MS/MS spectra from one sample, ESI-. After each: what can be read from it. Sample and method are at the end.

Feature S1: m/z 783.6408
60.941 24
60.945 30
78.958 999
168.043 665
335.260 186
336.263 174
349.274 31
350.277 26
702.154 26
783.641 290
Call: Tentative composition C45H88N2O6P-. Another ion of the same compound would help confirm this. Elutes at 11.6 min.

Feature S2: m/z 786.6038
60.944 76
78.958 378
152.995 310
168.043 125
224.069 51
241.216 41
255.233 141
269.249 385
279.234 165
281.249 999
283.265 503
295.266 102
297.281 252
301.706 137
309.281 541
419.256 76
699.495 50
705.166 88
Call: Tentative composition C44H85NO8P-. Class: Glycerophospholipids. The spectrum may be mixed. Elutes at 11.6 min.
Peak formulas, by exact mass: 168.043 C8H8O4-• | 224.069 C7H15NO5P- | 255.233 C16H31O2- | 269.249 C17H33O2- | 279.234 C18H31O2- | 281.249 C18H33O2- | 283.265 C18H35O2- | 295.266 C19H35O2- | 297.281 C19H37O2- | 309.281 C20H37O2-

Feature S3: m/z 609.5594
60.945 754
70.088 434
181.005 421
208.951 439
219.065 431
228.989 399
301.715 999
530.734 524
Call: Reads as inorganic or metal-containing ion. Elutes at 11.7 min.

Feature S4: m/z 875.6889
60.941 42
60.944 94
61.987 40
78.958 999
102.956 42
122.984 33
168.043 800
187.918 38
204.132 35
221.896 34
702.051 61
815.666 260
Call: Tentative composition C48H96N2O9P-. Elutes at 11.7 min.
Peak formulas, by exact mass: 168.043 C8H8O4-• | 815.666 C46H92N2O7P-

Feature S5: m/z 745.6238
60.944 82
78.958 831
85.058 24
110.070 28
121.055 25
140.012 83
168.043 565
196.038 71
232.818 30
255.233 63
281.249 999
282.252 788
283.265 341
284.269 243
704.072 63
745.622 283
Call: Tentative composition C42H86N2O6P-. Another ion of the same compound would help confirm this. The spectrum may be mixed. Elutes at 11.7 min.

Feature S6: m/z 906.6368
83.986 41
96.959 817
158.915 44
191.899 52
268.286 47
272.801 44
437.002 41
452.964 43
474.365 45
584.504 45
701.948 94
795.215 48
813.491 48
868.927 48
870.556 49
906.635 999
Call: Tentative composition C48H92NO12S-. Elutes at 11.8 min.

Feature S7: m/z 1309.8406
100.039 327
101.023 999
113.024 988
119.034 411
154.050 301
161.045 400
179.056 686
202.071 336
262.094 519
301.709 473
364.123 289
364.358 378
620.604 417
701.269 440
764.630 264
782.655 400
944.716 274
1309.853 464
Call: Tentative composition C66H121N2O23-. Elutes at 11.8 min.

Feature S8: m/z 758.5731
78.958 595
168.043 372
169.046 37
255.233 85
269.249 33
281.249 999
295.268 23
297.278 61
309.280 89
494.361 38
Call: Likely formula C42H82NO8P ([M-H]-, ion C42H81NO8P-). Class: Glycerophospholipids. This scan alone may not settle the call. The spectrum may be mixed. Elutes at 11.8 min.
Peak formulas, by exact mass: 168.043 C8H8O4-• | 255.233 C16H31O2- | 281.249 C18H33O2- | 309.280 C20H37O2-

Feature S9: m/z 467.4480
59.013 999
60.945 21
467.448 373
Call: Tentative composition C30H59O3-. This scan alone may not settle the call. Elutes at 11.8 min.

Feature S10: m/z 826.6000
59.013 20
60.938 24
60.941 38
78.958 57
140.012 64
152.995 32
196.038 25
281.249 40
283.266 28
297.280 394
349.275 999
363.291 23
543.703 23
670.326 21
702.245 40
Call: Tentative composition C46H85NO9P-. Another ion of the same compound would help confirm this. Elutes at 11.8 min.
Peak formulas, by exact mass: 140.012 C2H7NO4P- | 281.249 C18H33O2- | 297.280 C19H37O2- | 349.275 C22H37O3-

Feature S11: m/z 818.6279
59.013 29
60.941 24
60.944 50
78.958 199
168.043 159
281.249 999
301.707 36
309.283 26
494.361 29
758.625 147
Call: Probably PC O-36:1, C44H88NO7P, as [M+HCOO]-. Elutes at 11.8 min.
Peak formulas, by exact mass: 168.043 C8H8O4-• | 281.249 C18H33O2-

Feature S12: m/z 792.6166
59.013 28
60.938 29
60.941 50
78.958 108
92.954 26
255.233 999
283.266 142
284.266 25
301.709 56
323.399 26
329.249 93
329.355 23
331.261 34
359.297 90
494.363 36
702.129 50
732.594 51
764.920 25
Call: A weak lead: PC O-34:0, C42H86NO7P, [M+HCOO]-. Elutes at 11.8 min.
Peak formulas, by exact mass: 255.233 C16H31O2- | 283.266 C18H35O2- | 329.249 C22H33O2- | 359.297 C24H39O2- | 732.594 C41H83NO7P-

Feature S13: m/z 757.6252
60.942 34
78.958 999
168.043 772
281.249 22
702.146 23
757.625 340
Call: Tentative composition C43H86N2O6P-. Elutes at 11.9 min.

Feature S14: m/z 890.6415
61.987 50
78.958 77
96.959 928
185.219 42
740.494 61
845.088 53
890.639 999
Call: Tentative composition C48H92NO11S-. Elutes at 11.9 min.

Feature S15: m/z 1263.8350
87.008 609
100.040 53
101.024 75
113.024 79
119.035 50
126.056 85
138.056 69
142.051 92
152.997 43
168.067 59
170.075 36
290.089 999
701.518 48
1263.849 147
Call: Likely formula C65H120N2O21 ([M-H]-, ion C65H119N2O21-). Class: Sphingolipids. Elutes at 11.9 min.
Structure candidates for C65H120N2O21 [M-H]-, most likely first: GM3 d18:1/24:0, CCCCCCCCCCCCCC=CC(O)C(COC1OC(CO)C(OC2OC(CO)C(O)C(OC3(C(=O)O)CC(O)C(NC(C)=O)C(C(O)C(O)CO)O3)C2O)C(O)C1O)NC(=O)CCCCCCCCCCCCCCCCCCCCCCC 0.28 | GM3 d20:1/22:0, CCCCCCCCCCCCCCCC=CC(O)C(COC1OC(CO)C(OC2OC(CO)C(O)C(OC3(C(=O)O)CC(O)C(NC(C)=O)C(C(O)C(O)CO)O3)C2O)C(O)C1O)NC(=O)CCCCCCCCCCCCCCCCCCCCC 0.10 | not listed 0.62
Peak formulas, by exact mass: 113.024 C5H5O3- | 119.035 C4H7O4- | 138.056 C7H8NO2- | 142.051 C6H8NO3- | 168.067 C8H10NO3- | 290.089 C11H16NO8- | 1263.849 C65H119N2O21- (precursor)

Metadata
Source: Danio rerio
Acquired on: Thermo Q Exactive HF-X Orbitrap
Method: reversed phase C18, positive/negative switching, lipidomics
Genotype: tango2 mutant
Material: muscle
Time: 4 weeks
Sample: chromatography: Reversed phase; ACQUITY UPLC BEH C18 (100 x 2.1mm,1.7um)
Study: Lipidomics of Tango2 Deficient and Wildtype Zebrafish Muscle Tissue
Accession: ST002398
